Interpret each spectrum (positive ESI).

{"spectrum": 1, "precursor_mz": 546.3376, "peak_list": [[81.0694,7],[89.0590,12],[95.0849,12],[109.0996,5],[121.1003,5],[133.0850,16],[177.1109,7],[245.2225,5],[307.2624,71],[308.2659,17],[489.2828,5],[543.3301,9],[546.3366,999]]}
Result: Low-mass fragments fit 95.0849 C7H11+, 89.0590 C4H9O2+, 81.0694 C6H9+. Retention time: 404 s.

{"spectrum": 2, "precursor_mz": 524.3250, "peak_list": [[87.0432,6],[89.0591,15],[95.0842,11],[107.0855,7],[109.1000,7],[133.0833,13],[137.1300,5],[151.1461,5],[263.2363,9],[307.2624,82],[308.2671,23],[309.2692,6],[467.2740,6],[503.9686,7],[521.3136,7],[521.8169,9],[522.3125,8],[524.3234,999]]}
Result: Low-mass fragments fit 107.0855 C8H11+, 89.0591 C4H9O2+. Retention time: 405 s.

{"spectrum": 3, "precursor_mz": 567.3848, "peak_list": [[283.2625,12,"C18H35O2+"],[287.1467,8,"C12H24NaO6+"],[567.3851,999,"C30H56NaO8+ (precursor)"]]}
Result: Ion C30H56NaO8+, likely [M+Na]+ of C30H56O8; structure open. This scan alone may not settle the call. Retention time: 483 s.
Structure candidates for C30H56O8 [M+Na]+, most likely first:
- CCCCCC=CCC=CCCCCCCCC(=O)OCCOCCOCCOCCOCCOCCO: 33%
- C=C(C)C(=O)OCCOCCOCCOCCOCCOC(=O)CCCCCCCCCCCCCCC: 5%
- other: 62%

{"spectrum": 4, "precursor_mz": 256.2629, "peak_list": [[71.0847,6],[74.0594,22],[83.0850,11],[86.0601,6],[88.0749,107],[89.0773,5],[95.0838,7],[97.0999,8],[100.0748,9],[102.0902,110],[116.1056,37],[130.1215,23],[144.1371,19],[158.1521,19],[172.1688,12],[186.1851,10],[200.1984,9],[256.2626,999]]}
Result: Composition C16H34NO+; not identified further. This scan alone may not settle the call. Retention time: 467 s.

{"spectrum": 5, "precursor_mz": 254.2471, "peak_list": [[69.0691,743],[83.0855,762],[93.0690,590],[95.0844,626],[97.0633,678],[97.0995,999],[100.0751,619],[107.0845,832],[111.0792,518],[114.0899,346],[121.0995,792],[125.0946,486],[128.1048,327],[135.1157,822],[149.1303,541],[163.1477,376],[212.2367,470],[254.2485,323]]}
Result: Composition C16H32NO+; not identified further. This scan alone may not settle the call. Retention time: 433 s.

{"spectrum": 6, "precursor_mz": 563.5506, "peak_list": [[83.0849,66,"C6H11+"],[95.0847,55,"C7H11+"],[97.1003,107,"C7H13+"],[100.0747,52,"C5H10NO+"],[109.1003,54,"C8H13+"],[111.1158,86,"C8H15+"],[114.0901,83],[121.1000,69],[128.1057,73],[135.1158,112,"C10H15+"],[142.1217,61,"C8H16NO+"],[149.1314,101,"C11H17+"],[163.1468,68],[247.2413,271,"C18H31+"],[248.2445,61],[265.2516,274,"C18H33O+"],[282.2781,999,"C18H36NO+"],[283.2817,224]]}
Result: Composition C36H71N2O2+; not identified further. This scan alone may not settle the call. Retention time: 477 s.

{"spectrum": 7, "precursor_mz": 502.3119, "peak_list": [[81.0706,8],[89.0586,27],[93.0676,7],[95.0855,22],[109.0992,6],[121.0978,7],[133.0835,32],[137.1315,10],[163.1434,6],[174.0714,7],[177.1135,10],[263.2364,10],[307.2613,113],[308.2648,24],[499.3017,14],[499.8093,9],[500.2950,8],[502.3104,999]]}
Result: Low-mass fragments fit 163.1434 C7H19N2O2+, 95.0855 C7H11+. Retention time: 405 s.

{"spectrum": 8, "precursor_mz": 493.3057, "peak_list": [[109.0992,7],[307.2616,11,"C20H35O2+"],[493.3051,999,"C30H41N2O4+ (precursor)"]]}
Result: Ion formula probably C30H41N2O4+. This scan alone may not settle the call. Retention time: 473 s.

{"spectrum": 9, "precursor_mz": 282.2784, "peak_list": [[69.0692,561,"C5H9+"],[81.0692,477,"C6H9+"],[83.0847,999,"C6H11+"],[93.0688,608,"C7H9+"],[95.0843,721],[97.0639,559,"C6H9O+"],[97.1002,880,"C7H13+"],[100.0745,587],[107.0845,634,"C8H11+"],[109.1002,395,"C8H13+"],[111.0793,490],[114.0903,420,"C6H12NO+"],[121.0999,654],[125.0948,351],[135.1155,923],[149.1311,601],[240.2676,481,"C16H34N+ loss of C2H2O"],[282.2779,453,"C18H36NO+ (precursor)"]]}
Result: Ion C18H36NO+, likely [M+H]+ of C18H35NO; structure open. This scan alone may not settle the call. Retention time: 475 s.

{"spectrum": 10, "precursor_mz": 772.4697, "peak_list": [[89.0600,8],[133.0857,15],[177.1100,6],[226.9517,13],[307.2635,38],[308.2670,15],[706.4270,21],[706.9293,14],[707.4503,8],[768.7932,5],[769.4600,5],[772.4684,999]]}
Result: Low-mass fragments fit 133.0857 C6H13O3+, 89.0600 C4H9O2+. Retention time: 451 s.

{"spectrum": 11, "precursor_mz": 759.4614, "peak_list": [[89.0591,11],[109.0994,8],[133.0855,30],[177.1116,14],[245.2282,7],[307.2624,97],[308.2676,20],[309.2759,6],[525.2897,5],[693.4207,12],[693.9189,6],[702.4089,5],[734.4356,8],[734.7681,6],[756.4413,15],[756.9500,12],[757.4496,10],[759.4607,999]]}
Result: Low-mass fragments fit 133.0855 C6H13O3+, 89.0591 C4H9O2+. Retention time: 390 s.

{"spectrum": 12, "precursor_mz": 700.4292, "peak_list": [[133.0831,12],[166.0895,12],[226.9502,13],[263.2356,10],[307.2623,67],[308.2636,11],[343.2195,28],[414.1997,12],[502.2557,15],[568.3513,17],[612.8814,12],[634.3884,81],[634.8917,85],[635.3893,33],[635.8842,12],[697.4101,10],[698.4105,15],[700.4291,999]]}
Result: No annotation. Retention time: 403 s.

{"spectrum": 13, "precursor_mz": 493.3063, "peak_list": [[89.0586,8],[95.0837,7],[133.0858,12],[307.2622,26,"C20H35O2+"],[308.2662,8],[493.3050,999,"C30H41N2O4+ (precursor)"]]}
Result: Ion formula probably C30H41N2O4+. This scan alone may not settle the call. Retention time: 472 s.

{"spectrum": 14, "precursor_mz": 493.2894, "peak_list": [[120.9649,103],[153.0886,50,"C7H14NaO2+"],[171.0980,197,"C7H16NaO3+"],[251.0646,999,"C7H17NaO6P+"],[252.0679,120],[363.1905,305,"C15H33NaO6P+"],[364.1917,65],[381.1625,120],[493.2881,281,"C22H47NaO8P+ (precursor)"]]}
Result: Ion C22H47NaO8P+, likely [M+Na]+ of C22H47O8P; structure open. Retention time: 422 s.

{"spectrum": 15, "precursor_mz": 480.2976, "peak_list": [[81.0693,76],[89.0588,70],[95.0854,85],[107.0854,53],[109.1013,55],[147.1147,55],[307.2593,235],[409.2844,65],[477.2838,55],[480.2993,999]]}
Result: Low-mass fragments fit 109.1013 C8H13+, 107.0854 C8H11+, 95.0854 C7H11+, 81.0693 C6H9+. Retention time: 407 s.

{"spectrum": 16, "precursor_mz": 280.2630, "peak_list": [[69.0692,208,"C5H9+"],[81.0691,679,"C6H9+"],[83.0846,294,"C6H11+"],[91.0532,211,"C7H7+"],[93.0689,272,"C7H9+"],[95.0845,999,"C7H11+"],[97.1004,239,"C7H13+"],[105.0690,320,"C8H9+"],[107.0846,309,"C8H11+"],[109.1001,654,"C8H13+"],[119.0844,293,"C9H11+"],[121.1006,248,"C9H13+"],[123.1158,235,"C9H15+"],[133.1002,390,"C10H13+"],[135.1156,214],[147.1158,303,"C11H15+"],[161.1318,233],[245.2259,221,"C18H29+ loss of H2O + NH3"]]}
Result: Tentatively the lipid FA 18:2 amide (C18H33NO, [M+H]+). Retention time: 447 s.

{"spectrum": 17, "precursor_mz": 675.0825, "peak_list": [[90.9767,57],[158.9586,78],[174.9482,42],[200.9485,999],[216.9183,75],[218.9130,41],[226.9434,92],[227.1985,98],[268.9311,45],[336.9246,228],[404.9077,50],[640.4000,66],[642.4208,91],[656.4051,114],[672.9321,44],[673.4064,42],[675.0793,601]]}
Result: Likely inorganic or metal-containing ion. Retention time: 557 s.

{"spectrum": 18, "precursor_mz": 781.4762, "peak_list": [[89.0594,24,"C4H9O2+"],[109.1007,6,"C8H13+"],[133.0848,29,"C6H13O3+"],[177.1108,15],[307.2625,120,"C20H35O2+"],[308.2653,27],[715.4341,20],[715.9356,15],[716.4368,9],[778.1154,5],[778.4677,25],[778.7949,7],[778.9733,12],[779.4672,10],[781.4742,999]]}
Result: Ion formula probably C42H69O13+. This scan alone may not settle the call. Retention time: 392 s.
Structure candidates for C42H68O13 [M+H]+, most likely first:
- Saikosaponin A, CC1OC(OC2CCC3(C)C(CCC4(C)C3C=CC35OCC6(CCC(C)(C)CC63)C(O)CC45C)C2(C)CO)C(O)C(OC2OC(CO)C(O)C(O)C2O)C1O: 30%
- other: 70%

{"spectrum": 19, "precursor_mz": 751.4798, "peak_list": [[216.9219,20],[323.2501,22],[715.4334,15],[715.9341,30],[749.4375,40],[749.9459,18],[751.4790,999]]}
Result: Ion formula probably C36H72NaO14+. This scan alone may not settle the call. Retention time: 422 s.

{"spectrum": 20, "precursor_mz": 330.3354, "peak_list": [[102.0895,29],[106.0826,41],[312.3257,164,"C20H42NO+ loss of H2O"],[313.3278,41],[330.3368,999,"C20H44NO2+ (precursor)"]]}
Result: Composition C20H44NO2+; not identified further. This scan alone may not settle the call. Retention time: 388 s.

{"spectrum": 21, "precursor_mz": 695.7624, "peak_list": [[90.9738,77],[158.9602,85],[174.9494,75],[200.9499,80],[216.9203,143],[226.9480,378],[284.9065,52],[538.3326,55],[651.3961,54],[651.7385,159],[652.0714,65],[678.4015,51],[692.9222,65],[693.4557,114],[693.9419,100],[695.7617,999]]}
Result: Likely inorganic or metal-containing ion. Retention time: 510 s.

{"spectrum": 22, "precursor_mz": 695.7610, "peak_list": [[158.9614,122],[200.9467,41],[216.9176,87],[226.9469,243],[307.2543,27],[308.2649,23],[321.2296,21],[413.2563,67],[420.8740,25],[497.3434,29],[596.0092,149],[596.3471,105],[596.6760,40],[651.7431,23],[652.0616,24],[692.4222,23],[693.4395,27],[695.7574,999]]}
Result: Likely inorganic or metal-containing ion. Retention time: 544 s.

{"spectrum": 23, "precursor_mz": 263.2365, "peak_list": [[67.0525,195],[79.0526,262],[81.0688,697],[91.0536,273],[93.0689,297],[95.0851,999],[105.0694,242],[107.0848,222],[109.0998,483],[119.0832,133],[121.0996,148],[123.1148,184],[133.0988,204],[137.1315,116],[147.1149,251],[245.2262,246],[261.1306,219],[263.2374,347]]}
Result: Ion formula probably C18H31O+. This ion alone may not settle the call. Retention time: 448 s.

{"spectrum": 24, "precursor_mz": 453.2751, "peak_list": [[89.0591,38],[227.1998,603,"C14H27O2+"],[228.2033,101],[450.2645,26],[453.2742,999]]}
Result: [M+H]+ of C27H36N2O4; best candidate, uncertain: Repaglinide, CCOc1cc(CC(=O)NC(CC(C)C)c2ccccc2N2CCCCC2)ccc1C(=O)O. This scan alone may not settle the call. Retention time: 414 s.
Structure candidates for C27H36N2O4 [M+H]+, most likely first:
- Repaglinide, CCOc1cc(CC(=O)NC(CC(C)C)c2ccccc2N2CCCCC2)ccc1C(=O)O: 56%
- other: 44%

{"spectrum": 25, "precursor_mz": 537.3320, "peak_list": [[95.0852,5,"C7H11+"],[307.2634,20,"C20H35O2+"],[537.3312,999,"C32H45N2O5+ (precursor)"]]}
Result: Ion formula probably C32H45N2O5+. Retention time: 470 s.

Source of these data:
Source given for the study: Marine Sediment
Acquired on: impact
Study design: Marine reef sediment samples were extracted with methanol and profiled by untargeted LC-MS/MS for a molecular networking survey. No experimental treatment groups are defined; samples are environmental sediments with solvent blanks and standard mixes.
Run details: material: marine reef sediment; extract: 50% methanol; method: C18 RP-UHPLC, positive mode, Bruker maXis Impact
Study: SEED Sediment Samples Dec 2018
MassIVE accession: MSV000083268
